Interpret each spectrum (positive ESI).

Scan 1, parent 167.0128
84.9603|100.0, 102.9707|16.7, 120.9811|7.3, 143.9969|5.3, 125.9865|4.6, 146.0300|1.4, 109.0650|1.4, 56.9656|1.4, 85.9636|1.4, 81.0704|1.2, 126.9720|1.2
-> Likely inorganic or metal-containing ion. Retention 181 s.

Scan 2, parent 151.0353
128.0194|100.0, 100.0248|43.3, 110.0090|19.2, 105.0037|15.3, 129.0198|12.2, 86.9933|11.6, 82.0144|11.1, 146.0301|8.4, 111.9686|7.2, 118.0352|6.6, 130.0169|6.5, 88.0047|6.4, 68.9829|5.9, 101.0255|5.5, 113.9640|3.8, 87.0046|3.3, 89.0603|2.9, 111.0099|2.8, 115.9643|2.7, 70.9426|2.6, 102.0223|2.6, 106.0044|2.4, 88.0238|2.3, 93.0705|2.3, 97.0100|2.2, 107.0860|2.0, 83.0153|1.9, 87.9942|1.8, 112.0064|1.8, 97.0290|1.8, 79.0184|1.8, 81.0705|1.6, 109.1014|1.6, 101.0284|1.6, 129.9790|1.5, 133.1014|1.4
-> Reads as magnesium adduct ion (MgC5H7N2O2+). Retention 183 s.

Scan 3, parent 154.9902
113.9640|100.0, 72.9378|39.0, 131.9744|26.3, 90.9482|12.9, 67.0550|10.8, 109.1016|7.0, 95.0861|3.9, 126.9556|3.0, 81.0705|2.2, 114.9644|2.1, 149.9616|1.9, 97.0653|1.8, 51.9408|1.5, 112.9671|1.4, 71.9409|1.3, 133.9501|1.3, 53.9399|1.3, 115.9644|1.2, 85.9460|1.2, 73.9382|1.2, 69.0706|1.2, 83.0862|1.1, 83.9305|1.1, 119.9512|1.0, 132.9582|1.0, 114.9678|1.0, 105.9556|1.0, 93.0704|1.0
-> Likely inorganic or metal-containing ion. Retention 183 s.

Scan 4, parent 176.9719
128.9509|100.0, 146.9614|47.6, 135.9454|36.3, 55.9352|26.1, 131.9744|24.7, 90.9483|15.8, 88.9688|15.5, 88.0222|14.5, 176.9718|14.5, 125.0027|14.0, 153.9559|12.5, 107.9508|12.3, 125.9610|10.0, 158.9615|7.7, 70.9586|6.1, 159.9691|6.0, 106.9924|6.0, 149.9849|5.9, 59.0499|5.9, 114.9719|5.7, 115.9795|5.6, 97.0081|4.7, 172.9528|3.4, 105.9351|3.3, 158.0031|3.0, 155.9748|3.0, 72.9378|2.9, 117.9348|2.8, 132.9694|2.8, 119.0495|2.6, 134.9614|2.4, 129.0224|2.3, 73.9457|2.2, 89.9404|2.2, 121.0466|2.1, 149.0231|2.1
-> Likely inorganic or metal-containing ion. Retention 183 s.

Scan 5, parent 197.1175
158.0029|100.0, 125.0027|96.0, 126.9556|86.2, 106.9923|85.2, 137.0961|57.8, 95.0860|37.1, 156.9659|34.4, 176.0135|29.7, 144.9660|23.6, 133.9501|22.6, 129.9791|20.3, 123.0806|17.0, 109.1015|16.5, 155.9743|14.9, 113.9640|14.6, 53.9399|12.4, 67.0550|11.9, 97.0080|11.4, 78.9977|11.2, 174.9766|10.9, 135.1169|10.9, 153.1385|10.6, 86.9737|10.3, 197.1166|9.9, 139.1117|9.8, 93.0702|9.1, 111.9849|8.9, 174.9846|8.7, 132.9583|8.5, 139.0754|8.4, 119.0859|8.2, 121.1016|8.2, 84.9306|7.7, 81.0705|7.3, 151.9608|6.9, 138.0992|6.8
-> Best ion formula, uncertain: C11H17O3+. A better scan would help confirm this. Some main peaks are unassigned, so the spectrum may be mixed. Retention 185 s.

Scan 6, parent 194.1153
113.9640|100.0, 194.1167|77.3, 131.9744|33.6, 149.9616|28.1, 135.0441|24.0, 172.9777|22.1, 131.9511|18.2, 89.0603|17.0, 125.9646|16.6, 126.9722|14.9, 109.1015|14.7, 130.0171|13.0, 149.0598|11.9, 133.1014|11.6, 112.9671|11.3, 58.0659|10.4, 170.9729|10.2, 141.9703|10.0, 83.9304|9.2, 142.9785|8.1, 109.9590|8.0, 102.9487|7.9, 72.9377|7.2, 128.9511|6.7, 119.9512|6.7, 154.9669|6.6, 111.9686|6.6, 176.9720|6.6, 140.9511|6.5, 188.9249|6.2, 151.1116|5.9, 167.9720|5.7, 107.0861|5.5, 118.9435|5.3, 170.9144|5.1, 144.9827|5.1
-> Likely inorganic or metal-containing ion. A better scan would help confirm this. Retention 187 s.

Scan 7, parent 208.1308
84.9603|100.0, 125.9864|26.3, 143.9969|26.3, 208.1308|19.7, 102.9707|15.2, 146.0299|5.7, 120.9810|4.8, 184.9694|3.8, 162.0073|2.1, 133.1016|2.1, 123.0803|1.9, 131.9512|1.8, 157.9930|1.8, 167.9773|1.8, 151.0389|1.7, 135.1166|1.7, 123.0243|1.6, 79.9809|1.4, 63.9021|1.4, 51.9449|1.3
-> Composition C10H19NNaO2+; not identified further. Another ion of the same compound would help confirm this. Some main peaks are unassigned, so the spectrum may be mixed. Retention 187 s.

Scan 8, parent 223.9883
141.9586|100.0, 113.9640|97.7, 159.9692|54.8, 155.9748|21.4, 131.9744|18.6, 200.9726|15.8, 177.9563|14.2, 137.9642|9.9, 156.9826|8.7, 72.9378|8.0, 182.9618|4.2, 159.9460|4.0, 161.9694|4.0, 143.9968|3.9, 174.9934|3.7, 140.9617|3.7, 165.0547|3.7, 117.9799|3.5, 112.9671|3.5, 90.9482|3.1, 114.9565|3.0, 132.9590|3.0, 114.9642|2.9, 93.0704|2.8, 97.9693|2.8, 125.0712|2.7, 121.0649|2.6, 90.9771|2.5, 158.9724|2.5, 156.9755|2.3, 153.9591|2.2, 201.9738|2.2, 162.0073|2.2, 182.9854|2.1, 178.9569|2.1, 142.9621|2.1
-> Likely inorganic or metal-containing ion. Retention 189 s.

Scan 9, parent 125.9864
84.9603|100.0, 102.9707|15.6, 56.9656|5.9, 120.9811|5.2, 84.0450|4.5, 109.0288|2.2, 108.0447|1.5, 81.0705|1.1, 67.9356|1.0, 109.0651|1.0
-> Reads as calcium adduct ion (CaC3H4NO2+). Retention 191 s.

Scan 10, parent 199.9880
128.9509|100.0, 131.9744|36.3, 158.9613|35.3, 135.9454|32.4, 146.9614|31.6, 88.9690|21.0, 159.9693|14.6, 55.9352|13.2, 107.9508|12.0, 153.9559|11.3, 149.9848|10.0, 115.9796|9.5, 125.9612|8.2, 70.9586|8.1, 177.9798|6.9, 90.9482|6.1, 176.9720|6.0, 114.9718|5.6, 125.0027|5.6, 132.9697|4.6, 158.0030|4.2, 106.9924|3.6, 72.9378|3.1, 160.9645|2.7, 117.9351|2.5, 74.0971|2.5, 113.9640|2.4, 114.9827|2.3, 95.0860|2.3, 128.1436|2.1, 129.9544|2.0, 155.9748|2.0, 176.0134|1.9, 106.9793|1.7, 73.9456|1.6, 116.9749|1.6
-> Likely inorganic or metal-containing ion. Retention 192 s.

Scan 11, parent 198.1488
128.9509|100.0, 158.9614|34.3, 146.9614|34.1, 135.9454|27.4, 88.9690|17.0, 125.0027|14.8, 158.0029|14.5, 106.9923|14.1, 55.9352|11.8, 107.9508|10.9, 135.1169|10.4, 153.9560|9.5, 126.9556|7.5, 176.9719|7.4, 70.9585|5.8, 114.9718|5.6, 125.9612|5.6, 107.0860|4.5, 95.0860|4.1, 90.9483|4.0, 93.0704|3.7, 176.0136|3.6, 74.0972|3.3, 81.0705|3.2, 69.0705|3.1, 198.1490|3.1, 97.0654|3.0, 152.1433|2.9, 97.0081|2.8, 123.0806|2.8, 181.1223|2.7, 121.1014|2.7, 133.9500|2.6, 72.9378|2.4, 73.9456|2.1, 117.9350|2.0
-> Best ion formula, uncertain: C11H20NO2+. A better scan would help confirm this. Some main peaks are unassigned, so the spectrum may be mixed. Retention 193 s.

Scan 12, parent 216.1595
198.1490|100.0 C11H20NO2+ (H2O lost), 176.9719|40.9, 135.1169|31.4 C10H15+ (CH7NO3 lost), 152.1435|26.8 C10H18N+ (CH2O2 + H2O lost), 153.1276|15.2 C10H17O+ (CH5NO2 lost), 180.1382|14.7 C11H18NO+ (2 H2O lost), 128.9509|14.5, 199.1526|13.9, 97.0653|12.6 C6H9O+ (C5H13NO2 lost), 69.0706|9.9 C5H9+ (C6H13NO3 lost), 80.9485|9.8, 107.0858|7.9 C8H11+ (C3H11NO3 lost), 163.1118|7.6 C11H15O+ (2 H2O + NH3 lost), 170.1539|7.5 C10H20NO+ (CH2O2 lost), 194.9826|7.4, 81.0705|6.8 C6H9+ (C5H13NO3 lost), 173.1173|6.3 C9H17O3+ (C2H5N lost), 181.1225|6.2 C11H17O2+ (H2O + NH3 lost), 109.1016|5.6 C8H13+ (C3H9NO3 lost), 155.1066|5.6 C9H15O2+ (C2H7NO lost), 67.0549|5.4 C5H7+ (C6H15NO3 lost), 79.0549|5.1 C6H7+ (C5H15NO3 lost), 146.9613|5.1, 93.0704|4.9 C7H9+ (C4H13NO3 lost), 172.1333|4.8 C9H18NO2+ (C2H4O lost), 95.0861|4.4 C7H11+ (C4H11NO3 lost), 133.9270|4.3, 121.1015|4.2 C9H13+ (C2H9NO3 lost), 90.9773|4.2, 111.1174|4.1 C8H15+ (C3H7NO3 lost), 111.0807|3.7, 199.1328|3.4, 141.0912|2.9, 123.0808|2.9, 100.0761|2.8, 151.9375|2.6
-> Likely formula C11H21NO3 ([M+H]+, ion C11H22NO3+). Retention 193 s.
Possible structures for C11H21NO3 [M+H]+ (probability): 11-amino-11-oxoundecanoic acid, NC(=O)CCCCCCCCCC(=O)O (in silico), p=17% | none of these, p=83%

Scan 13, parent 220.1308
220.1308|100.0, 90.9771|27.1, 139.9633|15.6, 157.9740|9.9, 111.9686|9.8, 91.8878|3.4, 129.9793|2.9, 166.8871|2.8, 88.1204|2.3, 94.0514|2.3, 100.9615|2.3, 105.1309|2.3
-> Likely inorganic or metal-containing ion. Retention 194 s.

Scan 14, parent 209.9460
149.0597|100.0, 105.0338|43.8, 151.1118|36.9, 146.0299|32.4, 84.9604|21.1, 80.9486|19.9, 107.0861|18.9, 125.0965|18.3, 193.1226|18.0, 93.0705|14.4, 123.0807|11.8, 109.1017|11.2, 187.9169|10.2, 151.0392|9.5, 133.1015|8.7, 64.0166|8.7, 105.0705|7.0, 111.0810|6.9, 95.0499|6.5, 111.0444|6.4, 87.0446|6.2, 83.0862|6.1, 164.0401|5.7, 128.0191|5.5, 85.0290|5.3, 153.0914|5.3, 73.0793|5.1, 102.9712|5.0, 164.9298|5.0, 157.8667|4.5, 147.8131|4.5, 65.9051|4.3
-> No confident formula. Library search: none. Retention 194 s.

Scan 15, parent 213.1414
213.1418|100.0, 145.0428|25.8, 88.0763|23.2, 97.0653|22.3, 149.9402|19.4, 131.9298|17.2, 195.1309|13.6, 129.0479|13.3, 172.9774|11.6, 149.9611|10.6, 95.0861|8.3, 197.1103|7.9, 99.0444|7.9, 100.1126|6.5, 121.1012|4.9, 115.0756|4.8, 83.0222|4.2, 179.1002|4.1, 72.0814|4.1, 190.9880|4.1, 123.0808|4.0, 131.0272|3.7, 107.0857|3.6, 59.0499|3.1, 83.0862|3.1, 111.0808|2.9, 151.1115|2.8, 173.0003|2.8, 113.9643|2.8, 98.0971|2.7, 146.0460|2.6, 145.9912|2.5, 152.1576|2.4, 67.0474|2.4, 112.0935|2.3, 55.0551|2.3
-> Precursor loses H2O to 195.1309. No confident formula. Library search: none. Retention 195 s.

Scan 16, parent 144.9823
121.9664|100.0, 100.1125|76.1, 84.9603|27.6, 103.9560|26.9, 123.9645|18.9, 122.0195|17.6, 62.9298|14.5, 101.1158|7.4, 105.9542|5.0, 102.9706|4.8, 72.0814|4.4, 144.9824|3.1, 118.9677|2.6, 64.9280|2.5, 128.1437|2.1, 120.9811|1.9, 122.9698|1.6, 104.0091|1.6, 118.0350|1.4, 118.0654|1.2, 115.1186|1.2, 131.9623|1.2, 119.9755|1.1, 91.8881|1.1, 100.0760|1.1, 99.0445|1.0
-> Likely inorganic or metal-containing ion. Retention 195 s.

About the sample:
Instrument: Q Exactive
Study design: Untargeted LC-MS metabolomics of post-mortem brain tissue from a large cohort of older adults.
Run details: run type: blank
Title: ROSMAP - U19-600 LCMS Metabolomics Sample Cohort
